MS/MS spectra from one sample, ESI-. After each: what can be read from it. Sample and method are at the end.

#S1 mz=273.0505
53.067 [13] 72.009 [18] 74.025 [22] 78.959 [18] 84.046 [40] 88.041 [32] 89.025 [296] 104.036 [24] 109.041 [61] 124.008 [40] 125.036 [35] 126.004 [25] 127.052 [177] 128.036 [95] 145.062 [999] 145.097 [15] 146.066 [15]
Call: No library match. Ranked ion formulas (unconfirmed): C6H14N2O8P-, score 0.28. Retention 1.3 min. Collision energy 40.

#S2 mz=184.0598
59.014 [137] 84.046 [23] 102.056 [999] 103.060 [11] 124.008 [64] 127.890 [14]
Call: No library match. No formula scored well. Retention 1.3 min. Collision energy 40.

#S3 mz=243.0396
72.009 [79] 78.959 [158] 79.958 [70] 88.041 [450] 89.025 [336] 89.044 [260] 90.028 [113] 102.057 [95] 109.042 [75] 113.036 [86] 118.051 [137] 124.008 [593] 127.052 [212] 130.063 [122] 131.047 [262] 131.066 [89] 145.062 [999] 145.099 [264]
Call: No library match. No formula scored well. Precursor loses H3PO4 to 145.062. Retention 1.3 min. Collision energy 40.

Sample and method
Organism or sample type: Mus musculus
Mass spectrometer: Thermo Q Exactive HF hybrid Orbitrap
Strain: FVB129 (wild-type control for FMR1)
Genotype: wild type
Material: anterior cingulate cortex
This injection: sample source: Anterior Cingulate Cortex
Study: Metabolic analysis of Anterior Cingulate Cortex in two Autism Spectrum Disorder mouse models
